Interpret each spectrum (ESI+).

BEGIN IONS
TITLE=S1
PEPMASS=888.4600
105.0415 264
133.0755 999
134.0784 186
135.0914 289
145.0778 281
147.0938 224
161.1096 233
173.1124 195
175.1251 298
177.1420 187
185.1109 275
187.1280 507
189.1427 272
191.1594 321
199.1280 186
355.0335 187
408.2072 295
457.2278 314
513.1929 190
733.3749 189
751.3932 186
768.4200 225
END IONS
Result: By mass alone: 135.0914 C8H11N2+, 133.0755 C8H9N2+. No formula scored well. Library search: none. Eluted at 6.2 min.

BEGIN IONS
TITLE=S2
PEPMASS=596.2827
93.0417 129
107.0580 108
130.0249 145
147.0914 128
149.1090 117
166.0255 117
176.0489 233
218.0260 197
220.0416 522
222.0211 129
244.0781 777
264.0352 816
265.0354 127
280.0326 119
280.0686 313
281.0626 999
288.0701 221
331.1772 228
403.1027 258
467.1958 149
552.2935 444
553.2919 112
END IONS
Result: Neutral losses: CO2 to 552.2935. By mass alone: 147.0914 C9H11N2+. Tentative formulas, best first: C28H42N3O11+, score 0.09. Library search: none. Eluted at 5.4 min.

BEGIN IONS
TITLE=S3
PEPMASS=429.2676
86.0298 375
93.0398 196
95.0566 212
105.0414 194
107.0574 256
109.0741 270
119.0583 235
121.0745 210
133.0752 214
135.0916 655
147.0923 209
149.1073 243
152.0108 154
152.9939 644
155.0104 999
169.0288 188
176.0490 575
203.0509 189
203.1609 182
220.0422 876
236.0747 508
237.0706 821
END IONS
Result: By mass alone: 149.1073 C9H13N2+, 135.0916 C8H11N2+, 133.0752 C8H9N2+. No formula scored well. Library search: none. Eluted at 5.3 min.

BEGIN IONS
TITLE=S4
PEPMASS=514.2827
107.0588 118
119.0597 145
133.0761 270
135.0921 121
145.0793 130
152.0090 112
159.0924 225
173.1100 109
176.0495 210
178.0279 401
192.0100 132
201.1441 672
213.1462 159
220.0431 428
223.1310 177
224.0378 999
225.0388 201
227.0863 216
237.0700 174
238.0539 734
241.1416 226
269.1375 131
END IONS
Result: By mass alone: 135.0921 C8H11N2+, 133.0761 C8H9N2+, 119.0597 C7H7N2+. No formula scored well. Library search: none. Eluted at 5.3 min.

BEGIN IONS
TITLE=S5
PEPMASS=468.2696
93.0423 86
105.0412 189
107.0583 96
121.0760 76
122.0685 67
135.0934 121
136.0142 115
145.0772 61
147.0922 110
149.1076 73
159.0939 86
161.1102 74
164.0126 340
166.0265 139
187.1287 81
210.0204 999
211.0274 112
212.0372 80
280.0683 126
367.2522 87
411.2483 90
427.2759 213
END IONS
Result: By mass alone: 149.1076 C9H13N2+, 121.0760 C7H9N2+. No formula scored well. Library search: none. Eluted at 5.7 min.

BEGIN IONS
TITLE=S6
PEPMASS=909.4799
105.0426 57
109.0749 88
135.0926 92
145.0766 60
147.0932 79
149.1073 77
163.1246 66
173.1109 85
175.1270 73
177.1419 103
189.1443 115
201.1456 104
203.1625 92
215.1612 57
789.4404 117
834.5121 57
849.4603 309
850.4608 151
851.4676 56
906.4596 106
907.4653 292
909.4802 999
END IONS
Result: Neutral losses: C2H4O2 to 849.4603. By mass alone: 149.1073 C9H13N2+. No formula scored well. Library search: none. Eluted at 6.4 min.

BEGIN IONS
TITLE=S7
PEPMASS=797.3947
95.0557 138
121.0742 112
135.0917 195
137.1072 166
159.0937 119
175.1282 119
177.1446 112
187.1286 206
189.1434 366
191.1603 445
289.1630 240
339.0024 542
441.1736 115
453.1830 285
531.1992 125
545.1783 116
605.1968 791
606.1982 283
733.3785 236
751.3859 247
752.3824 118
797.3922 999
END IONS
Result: Neutral losses: CH2O2 to 751.3859, CH2O2 + H2O to 733.3785. By mass alone: 137.1072 C8H13N2+, 135.0917 C8H11N2+. No formula scored well. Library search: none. Eluted at 6.2 min.

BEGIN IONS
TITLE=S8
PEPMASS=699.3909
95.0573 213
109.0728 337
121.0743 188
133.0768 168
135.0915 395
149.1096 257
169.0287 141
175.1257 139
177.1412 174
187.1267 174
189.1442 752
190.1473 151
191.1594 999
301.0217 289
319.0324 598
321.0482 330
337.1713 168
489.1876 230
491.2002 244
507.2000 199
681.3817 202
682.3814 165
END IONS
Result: By mass alone: 135.0915 C8H11N2+. No formula scored well. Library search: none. Eluted at 6.4 min.

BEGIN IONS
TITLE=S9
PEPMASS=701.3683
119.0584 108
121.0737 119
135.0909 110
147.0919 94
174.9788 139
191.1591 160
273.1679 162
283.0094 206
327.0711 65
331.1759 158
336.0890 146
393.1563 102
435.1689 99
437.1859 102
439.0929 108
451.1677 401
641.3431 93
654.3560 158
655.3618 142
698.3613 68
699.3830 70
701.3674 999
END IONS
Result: Neutral losses: CH2O2 to 655.3618, C2H4O2 to 641.3431. By mass alone: 147.0919 C9H11N2+, 135.0909 C8H11N2+. Tentative formulas, best first: C34H57N2O11S+, score 0.18. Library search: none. Eluted at 5.9 min.

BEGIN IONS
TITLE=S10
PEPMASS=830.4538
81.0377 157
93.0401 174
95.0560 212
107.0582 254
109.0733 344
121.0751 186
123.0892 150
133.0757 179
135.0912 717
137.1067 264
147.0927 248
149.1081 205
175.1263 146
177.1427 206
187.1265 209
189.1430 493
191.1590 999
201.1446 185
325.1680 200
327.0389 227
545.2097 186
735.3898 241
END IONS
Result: By mass alone: 137.1067 C8H13N2+, 135.0912 C8H11N2+, 133.0757 C8H9N2+. No formula scored well. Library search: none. Eluted at 6.4 min.

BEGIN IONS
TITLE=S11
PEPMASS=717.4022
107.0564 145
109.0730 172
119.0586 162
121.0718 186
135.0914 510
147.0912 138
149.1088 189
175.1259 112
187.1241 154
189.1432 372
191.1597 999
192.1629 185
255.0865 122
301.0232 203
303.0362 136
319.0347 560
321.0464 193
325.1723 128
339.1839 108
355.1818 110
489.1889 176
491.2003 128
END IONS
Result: By mass alone: 147.0912 C9H11N2+, 135.0914 C8H11N2+. No formula scored well. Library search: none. Eluted at 6.4 min.

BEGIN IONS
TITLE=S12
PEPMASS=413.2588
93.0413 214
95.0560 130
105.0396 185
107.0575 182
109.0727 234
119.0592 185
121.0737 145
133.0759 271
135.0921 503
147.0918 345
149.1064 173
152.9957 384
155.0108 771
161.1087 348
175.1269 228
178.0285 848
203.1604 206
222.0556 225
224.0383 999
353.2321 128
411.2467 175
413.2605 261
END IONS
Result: By mass alone: 147.0918 C9H11N2+, 135.0921 C8H11N2+, 133.0759 C8H9N2+. No formula scored well. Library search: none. Eluted at 5.8 min.

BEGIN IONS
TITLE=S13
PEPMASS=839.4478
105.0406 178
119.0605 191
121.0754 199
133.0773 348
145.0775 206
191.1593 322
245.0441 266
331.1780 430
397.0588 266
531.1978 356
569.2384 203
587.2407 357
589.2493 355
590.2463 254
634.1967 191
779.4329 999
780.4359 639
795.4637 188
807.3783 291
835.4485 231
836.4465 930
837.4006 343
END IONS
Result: By mass alone: 121.0754 C7H9N2+, 119.0605 C7H7N2+. No formula scored well. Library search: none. Eluted at 6.1 min.

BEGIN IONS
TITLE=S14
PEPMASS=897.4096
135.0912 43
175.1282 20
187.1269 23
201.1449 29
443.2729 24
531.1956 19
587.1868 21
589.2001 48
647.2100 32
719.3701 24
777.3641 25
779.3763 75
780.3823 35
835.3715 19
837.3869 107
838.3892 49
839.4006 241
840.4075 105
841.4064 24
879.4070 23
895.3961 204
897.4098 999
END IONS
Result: Neutral losses: C2H4O2 to 837.3869. By mass alone: 135.0912 C8H11N2+. No formula scored well. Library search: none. Eluted at 5.7 min.

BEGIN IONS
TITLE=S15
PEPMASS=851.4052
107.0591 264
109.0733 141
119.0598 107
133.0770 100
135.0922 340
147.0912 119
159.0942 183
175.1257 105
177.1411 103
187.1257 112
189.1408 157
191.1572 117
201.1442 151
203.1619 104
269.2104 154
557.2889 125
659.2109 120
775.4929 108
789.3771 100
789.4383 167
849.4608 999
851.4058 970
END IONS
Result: By mass alone: 147.0912 C9H11N2+, 119.0598 C7H7N2+. No formula scored well. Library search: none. Eluted at 6.3 min.

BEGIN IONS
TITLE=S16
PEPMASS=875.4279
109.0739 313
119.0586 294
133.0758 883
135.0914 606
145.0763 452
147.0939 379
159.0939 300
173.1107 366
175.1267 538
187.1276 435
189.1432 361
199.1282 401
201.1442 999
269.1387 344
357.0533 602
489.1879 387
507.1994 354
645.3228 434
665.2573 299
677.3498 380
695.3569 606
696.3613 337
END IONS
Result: By mass alone: 145.0763 C9H9N2+, 135.0914 C8H11N2+, 133.0758 C8H9N2+. No formula scored well. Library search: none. Eluted at 5.7 min.

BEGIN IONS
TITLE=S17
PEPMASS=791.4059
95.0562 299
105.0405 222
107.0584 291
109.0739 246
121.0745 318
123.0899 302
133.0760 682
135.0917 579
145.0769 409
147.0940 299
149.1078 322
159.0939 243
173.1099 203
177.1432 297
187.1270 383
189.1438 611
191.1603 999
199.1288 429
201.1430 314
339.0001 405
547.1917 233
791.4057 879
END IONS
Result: By mass alone: 135.0917 C8H11N2+, 133.0760 C8H9N2+. No formula scored well. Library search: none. Eluted at 6.1 min.

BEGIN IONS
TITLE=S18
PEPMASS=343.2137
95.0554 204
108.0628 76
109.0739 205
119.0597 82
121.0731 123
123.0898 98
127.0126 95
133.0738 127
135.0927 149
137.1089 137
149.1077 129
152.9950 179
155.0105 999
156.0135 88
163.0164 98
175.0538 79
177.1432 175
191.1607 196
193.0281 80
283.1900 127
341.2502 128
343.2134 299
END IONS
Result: By mass alone: 149.1077 C9H13N2+, 119.0597 C7H7N2+. No formula scored well. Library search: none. Eluted at 5.6 min.

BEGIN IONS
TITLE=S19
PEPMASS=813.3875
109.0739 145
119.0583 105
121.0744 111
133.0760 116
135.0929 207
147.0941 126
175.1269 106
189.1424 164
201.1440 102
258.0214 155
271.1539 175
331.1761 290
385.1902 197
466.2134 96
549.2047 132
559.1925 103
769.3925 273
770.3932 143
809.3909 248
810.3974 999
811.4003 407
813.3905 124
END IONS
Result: By mass alone: 133.0760 C8H9N2+. No formula scored well. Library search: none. Eluted at 6.1 min.

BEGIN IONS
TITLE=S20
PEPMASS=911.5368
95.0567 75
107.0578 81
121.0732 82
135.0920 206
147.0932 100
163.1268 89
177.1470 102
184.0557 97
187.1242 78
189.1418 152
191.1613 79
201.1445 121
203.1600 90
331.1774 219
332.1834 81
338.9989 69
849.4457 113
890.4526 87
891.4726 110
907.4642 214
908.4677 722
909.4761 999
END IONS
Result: By mass alone: 135.0920 C8H11N2+. No formula scored well. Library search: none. Eluted at 6.4 min.

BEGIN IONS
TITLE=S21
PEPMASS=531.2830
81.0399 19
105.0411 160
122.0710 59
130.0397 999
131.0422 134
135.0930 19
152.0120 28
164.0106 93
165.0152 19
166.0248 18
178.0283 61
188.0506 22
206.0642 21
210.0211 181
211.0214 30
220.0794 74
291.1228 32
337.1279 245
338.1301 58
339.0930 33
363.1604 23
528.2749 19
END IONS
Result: By mass alone: 130.0397 C7H4N3+, 122.0710 C6H8N3+. No formula scored well. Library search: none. Eluted at 5.8 min.

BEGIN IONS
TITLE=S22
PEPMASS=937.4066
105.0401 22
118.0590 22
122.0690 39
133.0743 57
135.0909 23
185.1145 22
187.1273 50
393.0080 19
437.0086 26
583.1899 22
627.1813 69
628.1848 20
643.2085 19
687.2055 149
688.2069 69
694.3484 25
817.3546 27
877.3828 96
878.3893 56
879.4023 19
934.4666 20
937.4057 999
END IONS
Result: Neutral losses: C2H4O2 to 877.3828. By mass alone: 135.0909 C8H11N2+. No formula scored well. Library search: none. Eluted at 6.0 min.

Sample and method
Organism listed for the study: Several mushrooms species
Instrument: impact HD
Material: mushroom fruiting body tissue
Extract: methanol
Setting: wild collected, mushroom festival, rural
Project: Mount Pisgah Mushrooms 2019 Samples
Accession: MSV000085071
